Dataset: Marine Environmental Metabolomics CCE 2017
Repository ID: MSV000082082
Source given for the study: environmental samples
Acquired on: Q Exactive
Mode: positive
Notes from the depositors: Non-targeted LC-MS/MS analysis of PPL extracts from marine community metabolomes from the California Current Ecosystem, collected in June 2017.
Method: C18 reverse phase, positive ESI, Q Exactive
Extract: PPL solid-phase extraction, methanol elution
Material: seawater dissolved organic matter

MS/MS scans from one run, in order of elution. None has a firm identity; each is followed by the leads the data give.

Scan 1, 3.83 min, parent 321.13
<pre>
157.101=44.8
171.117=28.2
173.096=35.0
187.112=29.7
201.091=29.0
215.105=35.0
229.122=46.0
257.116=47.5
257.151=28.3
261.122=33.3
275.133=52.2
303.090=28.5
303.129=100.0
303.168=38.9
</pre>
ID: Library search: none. No formula scored well. Low-mass fragments fit 171.117 C13H15+.

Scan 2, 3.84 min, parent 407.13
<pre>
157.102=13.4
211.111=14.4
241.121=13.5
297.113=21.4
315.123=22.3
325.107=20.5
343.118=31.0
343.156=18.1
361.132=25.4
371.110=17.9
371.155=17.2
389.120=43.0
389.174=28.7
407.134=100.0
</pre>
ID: Reads as calcium adduct ion (CaC18H27N2O4S+).

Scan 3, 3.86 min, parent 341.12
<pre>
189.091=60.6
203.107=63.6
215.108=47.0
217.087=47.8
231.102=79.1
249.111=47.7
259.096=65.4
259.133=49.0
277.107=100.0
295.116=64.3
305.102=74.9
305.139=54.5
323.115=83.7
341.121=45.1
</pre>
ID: Reads as calcium adduct ion (CaC14H25N2O3S+).

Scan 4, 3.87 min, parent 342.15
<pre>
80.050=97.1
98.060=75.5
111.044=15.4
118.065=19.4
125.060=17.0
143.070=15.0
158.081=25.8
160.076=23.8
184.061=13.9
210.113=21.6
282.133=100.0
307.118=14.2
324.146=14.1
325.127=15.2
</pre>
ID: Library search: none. No formula scored well. Low-mass fragments fit 158.081 C7H12NO3+, 143.070 C7H11O3+, 125.060 C7H9O2+, 118.065 C8H8N+, 111.044 C6H7O2+, 98.060 C5H8NO+, 80.050 C5H6N+.

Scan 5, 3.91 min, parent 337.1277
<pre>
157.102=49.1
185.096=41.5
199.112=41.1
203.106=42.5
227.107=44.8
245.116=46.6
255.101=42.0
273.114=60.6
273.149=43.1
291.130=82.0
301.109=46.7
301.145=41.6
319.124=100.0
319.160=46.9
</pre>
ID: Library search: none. No formula scored well.

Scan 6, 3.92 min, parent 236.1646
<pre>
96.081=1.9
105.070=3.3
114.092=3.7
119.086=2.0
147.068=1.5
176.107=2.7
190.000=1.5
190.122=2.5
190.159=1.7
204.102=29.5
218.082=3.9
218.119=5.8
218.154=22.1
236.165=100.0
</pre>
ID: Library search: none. No formula scored well. Low-mass fragments fit 119.086 C9H11+, 114.092 C6H12NO+, 105.070 C8H9+, 96.081 C6H10N+.

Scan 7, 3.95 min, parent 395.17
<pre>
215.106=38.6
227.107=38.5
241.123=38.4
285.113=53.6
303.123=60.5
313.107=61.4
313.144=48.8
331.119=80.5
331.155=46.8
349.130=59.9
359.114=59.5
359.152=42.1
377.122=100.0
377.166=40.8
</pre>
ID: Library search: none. No formula scored well.

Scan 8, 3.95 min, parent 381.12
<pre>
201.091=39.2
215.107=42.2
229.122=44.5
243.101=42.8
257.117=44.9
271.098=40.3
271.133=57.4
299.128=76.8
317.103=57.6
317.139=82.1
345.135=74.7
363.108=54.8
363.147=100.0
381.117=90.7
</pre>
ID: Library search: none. No formula scored well.

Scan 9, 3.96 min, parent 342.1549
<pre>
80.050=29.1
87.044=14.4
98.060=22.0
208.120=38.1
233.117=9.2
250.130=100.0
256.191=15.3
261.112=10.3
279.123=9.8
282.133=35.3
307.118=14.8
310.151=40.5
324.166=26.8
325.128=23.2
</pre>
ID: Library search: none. No formula scored well. Low-mass fragments fit 98.060 C5H8NO+, 87.044 C4H7O2+, 80.050 C5H6N+.

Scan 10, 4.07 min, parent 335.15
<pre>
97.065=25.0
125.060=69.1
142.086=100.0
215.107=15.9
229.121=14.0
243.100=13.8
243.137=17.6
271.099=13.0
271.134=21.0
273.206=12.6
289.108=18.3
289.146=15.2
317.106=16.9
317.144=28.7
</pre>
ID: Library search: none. No formula scored well. Low-mass fragments fit 142.086 C7H12NO2+, 125.060 C7H9O2+, 97.065 C6H9O+.

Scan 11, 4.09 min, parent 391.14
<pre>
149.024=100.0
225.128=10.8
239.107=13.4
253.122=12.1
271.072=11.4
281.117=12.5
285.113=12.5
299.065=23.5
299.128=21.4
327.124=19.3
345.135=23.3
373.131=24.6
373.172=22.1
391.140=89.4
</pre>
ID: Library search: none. No formula scored well.

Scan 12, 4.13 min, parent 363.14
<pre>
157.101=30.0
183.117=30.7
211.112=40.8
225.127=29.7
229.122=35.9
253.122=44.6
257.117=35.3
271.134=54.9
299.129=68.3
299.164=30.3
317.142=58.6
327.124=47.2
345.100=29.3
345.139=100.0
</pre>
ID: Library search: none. No formula scored well.

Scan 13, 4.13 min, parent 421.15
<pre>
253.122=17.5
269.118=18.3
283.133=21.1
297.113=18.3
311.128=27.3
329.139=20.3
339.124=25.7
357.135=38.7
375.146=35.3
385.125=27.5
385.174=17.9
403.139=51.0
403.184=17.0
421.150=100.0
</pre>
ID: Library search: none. No formula scored well.

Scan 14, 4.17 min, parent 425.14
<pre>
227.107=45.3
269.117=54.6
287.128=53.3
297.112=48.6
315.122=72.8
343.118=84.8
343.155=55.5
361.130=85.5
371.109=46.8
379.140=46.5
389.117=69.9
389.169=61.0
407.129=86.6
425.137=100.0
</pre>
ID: Reads as calcium adduct ion (CaC15H31NO8S+). This scan alone may not settle the call.

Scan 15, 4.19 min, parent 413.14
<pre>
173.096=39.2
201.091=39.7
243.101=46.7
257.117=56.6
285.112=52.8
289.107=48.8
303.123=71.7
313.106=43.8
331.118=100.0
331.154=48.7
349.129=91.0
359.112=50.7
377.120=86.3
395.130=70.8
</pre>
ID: Reads as calcium adduct ion (CaC14H31NO8S+). This scan alone may not settle the call.

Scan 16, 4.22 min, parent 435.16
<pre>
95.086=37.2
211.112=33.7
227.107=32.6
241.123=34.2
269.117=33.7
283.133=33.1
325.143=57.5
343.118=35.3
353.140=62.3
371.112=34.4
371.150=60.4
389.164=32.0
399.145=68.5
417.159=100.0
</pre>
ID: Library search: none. No formula scored well. Low-mass fragments fit 95.086 C7H11+.

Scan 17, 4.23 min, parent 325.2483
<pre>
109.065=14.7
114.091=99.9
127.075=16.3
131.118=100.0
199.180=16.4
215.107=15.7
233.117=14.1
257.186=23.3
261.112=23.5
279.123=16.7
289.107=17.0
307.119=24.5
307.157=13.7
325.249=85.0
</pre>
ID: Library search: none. No formula scored well. Low-mass fragments fit 131.118 C6H15N2O+, 127.075 C7H11O2+, 114.091 C6H12NO+, 109.065 C7H9O+.

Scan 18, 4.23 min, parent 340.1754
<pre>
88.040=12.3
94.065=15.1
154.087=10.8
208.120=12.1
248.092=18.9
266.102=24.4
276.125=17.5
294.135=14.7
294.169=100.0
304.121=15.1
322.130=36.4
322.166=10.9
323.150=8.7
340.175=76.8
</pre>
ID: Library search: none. No formula scored well. Low-mass fragments fit 154.087 C8H12NO2+, 94.065 C6H8N+, 88.040 C3H6NO2+.

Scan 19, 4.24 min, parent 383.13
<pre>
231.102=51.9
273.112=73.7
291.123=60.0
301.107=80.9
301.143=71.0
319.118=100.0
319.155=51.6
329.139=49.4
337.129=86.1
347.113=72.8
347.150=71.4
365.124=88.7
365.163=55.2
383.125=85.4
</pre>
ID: Reads as calcium adduct ion (CaC18H28O4Cl+).

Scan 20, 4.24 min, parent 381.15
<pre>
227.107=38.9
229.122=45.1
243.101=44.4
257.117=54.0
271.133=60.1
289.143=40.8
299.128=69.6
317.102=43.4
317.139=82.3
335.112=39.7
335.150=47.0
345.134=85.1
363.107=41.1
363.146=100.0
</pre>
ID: Reads as calcium adduct ion (CaC14H31NO6S+).

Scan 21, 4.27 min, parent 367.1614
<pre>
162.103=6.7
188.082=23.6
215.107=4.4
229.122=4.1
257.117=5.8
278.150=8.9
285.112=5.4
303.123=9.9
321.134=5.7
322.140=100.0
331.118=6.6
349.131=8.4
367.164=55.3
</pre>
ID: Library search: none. No formula scored well. Low-mass fragments fit 162.103 C9H12N3+.

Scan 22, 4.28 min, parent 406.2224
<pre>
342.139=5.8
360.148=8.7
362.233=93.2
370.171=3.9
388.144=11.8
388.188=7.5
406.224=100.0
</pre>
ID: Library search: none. No formula scored well.

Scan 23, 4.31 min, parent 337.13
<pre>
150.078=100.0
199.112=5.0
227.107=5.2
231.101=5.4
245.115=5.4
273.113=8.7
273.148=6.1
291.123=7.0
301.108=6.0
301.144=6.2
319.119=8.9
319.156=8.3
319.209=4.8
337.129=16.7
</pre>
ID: Reads as calcium adduct ion (CaC14H26O5Na+).

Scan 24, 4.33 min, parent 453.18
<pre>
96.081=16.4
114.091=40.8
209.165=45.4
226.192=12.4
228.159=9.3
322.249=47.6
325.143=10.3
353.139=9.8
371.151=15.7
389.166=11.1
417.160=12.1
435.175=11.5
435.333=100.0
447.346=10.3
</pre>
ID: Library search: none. No formula scored well. Low-mass fragments fit 114.091 C6H12NO+, 96.081 C6H10N+.

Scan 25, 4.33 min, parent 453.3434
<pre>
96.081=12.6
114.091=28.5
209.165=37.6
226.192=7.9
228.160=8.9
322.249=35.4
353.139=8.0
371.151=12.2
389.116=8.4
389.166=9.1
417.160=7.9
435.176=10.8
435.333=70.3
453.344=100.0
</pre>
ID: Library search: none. No formula scored well. Low-mass fragments fit 114.091 C6H12NO+, 96.081 C6H10N+.

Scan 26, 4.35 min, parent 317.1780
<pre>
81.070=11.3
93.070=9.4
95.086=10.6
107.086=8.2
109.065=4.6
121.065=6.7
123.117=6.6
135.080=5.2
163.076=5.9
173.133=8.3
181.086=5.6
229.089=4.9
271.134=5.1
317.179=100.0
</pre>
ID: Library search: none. No formula scored well. Low-mass fragments fit 173.133 C13H17+, 123.117 C9H15+, 109.065 C7H9O+, 107.086 C8H11+, 95.086 C7H11+, 93.070 C7H9+, 81.070 C6H9+.

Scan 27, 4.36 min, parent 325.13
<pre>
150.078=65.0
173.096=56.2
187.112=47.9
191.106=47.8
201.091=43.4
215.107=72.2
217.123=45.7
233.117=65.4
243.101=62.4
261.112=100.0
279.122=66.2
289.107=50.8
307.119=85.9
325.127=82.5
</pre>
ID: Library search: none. No formula scored well. Low-mass fragments fit 150.078 C6H8N5+.

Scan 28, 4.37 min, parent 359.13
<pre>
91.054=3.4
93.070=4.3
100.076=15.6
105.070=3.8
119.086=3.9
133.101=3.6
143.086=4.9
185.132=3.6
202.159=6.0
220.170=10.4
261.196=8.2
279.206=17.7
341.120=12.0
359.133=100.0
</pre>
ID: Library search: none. No formula scored well. Low-mass fragments fit 143.086 C11H11+, 133.101 C10H13+, 119.086 C9H11+, 105.070 C8H9+, 100.076 C5H10NO+, 93.070 C7H9+, 91.054 C7H7+.

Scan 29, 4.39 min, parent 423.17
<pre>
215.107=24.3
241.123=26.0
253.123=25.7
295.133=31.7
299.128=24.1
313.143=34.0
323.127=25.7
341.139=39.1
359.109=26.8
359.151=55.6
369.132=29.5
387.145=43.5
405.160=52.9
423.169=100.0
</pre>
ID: Reads as metal adduct ion.
